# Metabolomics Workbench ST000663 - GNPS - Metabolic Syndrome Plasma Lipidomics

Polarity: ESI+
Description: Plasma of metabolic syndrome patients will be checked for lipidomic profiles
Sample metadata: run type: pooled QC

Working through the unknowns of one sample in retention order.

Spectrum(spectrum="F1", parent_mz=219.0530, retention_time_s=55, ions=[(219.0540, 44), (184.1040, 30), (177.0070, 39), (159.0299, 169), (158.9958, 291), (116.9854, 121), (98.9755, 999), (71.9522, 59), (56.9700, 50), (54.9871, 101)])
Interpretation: Likely metal adduct ion. (p = 0.60)

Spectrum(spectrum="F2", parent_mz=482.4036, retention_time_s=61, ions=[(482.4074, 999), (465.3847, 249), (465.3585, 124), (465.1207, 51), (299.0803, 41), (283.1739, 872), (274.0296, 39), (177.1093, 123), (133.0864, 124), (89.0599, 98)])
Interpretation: Ion formula probably C25H56NO7+. A better scan would help confirm this. (p = 0.72).
Possible structures for C25H52O7 [M+NH4]+ (probability): 0.21 CCCCCCCCCCCCCOCCOCCOCCOCCOCCOCCO | 0.03 CCCCCCCCCCCC(C)OCCOCCOCCOCCOCCOCCO (in silico) | 0.76 not listed
Peak formulas, by exact mass: 283.1739: C12H27O7+ | 482.4074: C25H56NO7+ (precursor)

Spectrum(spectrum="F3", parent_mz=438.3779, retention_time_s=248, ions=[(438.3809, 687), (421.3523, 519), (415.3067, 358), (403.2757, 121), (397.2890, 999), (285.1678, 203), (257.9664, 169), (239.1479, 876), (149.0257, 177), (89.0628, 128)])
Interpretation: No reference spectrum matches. Formula: undetermined. Losses from the precursor: NH3 to 421.3523.

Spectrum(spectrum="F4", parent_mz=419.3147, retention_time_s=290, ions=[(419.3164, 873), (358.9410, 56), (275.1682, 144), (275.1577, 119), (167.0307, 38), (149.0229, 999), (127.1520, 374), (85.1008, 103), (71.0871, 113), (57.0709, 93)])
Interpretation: Likely formula C26H42O4 ([M+H]+, ion C26H43O4+). Class: Benzene and substituted derivatives. A better scan would help confirm this. (p = 0.74).
Possible structures for C26H42O4 [M+H]+ (probability): 0.08 Diisononyl phthalate, CC(C)CCCCCCOC(=O)c1ccccc1C(=O)OCCCCCCC(C)C | 0.04 Octyl decyl phthalate, CCCCCCCCCCOC(=O)c1ccccc1C(=O)OCCCCCCCC | 0.04 Maxacalcitol, C=C1C(=CC=C2CCCC3(C)C2CCC3C(C)OCCC(C)(C)O)CC(O)CC1O | 0.03 Bis(3,5,5-trimethylhexyl) phthalate, CC(CCOC(=O)c1ccccc1C(=O)OCCC(C)CC(C)(C)C)CC(C)(C)C | 0.81 not listed
Peak formulas, by exact mass: 85.1008: C6H13+ | 149.0229: C8H5O3+ | 419.3164: C26H43O4+ (precursor)

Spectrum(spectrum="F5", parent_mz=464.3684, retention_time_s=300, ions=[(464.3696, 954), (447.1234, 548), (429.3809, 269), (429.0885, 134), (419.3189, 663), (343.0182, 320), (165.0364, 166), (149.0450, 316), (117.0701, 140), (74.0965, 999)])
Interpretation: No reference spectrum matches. Formula: undetermined. Small ions: 117.0701 C9H9+, 74.0965 C4H12N+.

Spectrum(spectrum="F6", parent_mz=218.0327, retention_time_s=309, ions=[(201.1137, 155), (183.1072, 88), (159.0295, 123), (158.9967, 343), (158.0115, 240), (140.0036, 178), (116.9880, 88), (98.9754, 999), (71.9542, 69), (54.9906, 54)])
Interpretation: Reads as calcium adduct ion (CaC6H12NO5+). (p = 0.62)

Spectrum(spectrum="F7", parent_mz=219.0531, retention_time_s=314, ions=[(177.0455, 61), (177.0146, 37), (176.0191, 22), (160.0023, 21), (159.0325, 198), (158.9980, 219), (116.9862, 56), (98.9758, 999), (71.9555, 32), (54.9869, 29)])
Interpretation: Likely metal adduct ion. (p = 0.60)

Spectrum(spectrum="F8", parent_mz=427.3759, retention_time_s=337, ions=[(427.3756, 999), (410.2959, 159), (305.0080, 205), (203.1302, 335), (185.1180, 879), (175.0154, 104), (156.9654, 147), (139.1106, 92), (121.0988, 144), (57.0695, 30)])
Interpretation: The ion is C26H51O4+. A better scan would help confirm this.

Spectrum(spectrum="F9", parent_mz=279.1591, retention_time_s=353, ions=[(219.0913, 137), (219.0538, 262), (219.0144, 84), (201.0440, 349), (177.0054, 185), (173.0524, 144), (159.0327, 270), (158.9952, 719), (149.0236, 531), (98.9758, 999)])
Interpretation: Reads as calcium adduct ion (CaC10H27N2O4+). (p = 0.73)

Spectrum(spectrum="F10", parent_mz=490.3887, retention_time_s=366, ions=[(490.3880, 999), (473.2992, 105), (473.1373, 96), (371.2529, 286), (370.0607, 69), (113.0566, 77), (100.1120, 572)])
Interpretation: Ion formula probably C30H52NO4+.

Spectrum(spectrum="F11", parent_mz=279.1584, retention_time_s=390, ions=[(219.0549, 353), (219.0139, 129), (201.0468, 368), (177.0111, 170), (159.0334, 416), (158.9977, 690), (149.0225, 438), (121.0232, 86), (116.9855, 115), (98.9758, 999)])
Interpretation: Reads as calcium adduct ion (CaC10H27N2O4+). (p = 0.73)

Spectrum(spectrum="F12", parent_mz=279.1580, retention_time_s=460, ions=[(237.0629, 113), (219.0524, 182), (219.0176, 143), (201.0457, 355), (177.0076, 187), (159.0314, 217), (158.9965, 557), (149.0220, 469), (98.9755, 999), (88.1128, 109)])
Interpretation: Reads as calcium adduct ion (CaC10H27N2O4+). (p = 0.73)

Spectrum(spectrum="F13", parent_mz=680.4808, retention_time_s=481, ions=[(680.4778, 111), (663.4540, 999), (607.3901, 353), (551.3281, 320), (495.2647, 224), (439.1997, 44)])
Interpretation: [M+NH4]+ of C42H63O4P; probably Tris(2,4-di-tert-butylphenyl)phosphate, CC(C)(C)c1ccc(OP(=O)(Oc2ccc(C(C)(C)C)cc2C(C)(C)C)Oc2ccc(C(C)(C)C)cc2C(C)(C)C)c(C(C)(C)C)c1 or a near isomer. (p = 0.78).
Possible structures for C42H63O4P [M+NH4]+ (probability): 0.39 Tris(2,4-di-tert-butylphenyl)phosphate, CC(C)(C)c1ccc(OP(=O)(Oc2ccc(C(C)(C)C)cc2C(C)(C)C)Oc2ccc(C(C)(C)C)cc2C(C)(C)C)c(C(C)(C)C)c1 | 0.04 tris(3,5-ditert-butylphenyl) phosphate, CC(C)(C)c1cc(OP(=O)(Oc2cc(C(C)(C)C)cc(C(C)(C)C)c2)Oc2cc(C(C)(C)C)cc(C(C)(C)C)c2)cc(C(C)(C)C)c1 | 0.57 not listed
Peak formulas, by exact mass: 495.2647: C30H40O4P+ | 551.3281: C34H48O4P+ | 607.3901: C38H56O4P+ | 663.4540: C42H64O4P+ | 680.4778: C42H67NO4P+ (precursor)

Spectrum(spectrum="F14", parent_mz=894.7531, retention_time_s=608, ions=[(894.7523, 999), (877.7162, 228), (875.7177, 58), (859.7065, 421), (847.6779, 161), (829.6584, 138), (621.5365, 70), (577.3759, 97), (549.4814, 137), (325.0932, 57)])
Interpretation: Ion formula probably C57H100NO6+.

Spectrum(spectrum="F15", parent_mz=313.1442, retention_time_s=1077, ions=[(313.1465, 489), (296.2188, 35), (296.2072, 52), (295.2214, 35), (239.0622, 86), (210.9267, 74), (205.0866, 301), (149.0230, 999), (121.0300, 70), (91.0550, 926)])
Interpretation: [M+H]+ of C19H20O4; probably Benzyl butyl phthalate, CCCCOC(=O)c1ccccc1C(=O)OCc1ccccc1 or a near isomer. A better scan would help confirm this. (p = 0.79).
Possible structures for C19H20O4 [M+H]+ (probability): 0.79 Benzyl butyl phthalate, CCCCOC(=O)c1ccccc1C(=O)OCc1ccccc1 | 0.21 not listed
Peak formulas, by exact mass: 91.0550: C7H7+ | 149.0230: C8H5O3+ | 205.0866: C12H13O3+ | 313.1465: C19H21O4+ (precursor)

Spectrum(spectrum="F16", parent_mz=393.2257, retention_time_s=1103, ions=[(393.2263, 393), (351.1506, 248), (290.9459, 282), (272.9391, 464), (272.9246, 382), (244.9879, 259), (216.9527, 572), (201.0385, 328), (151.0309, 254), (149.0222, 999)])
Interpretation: Ion formula probably C22H33O6+. A better scan would help confirm this. Some main peaks are unassigned, so the spectrum may be mixed.
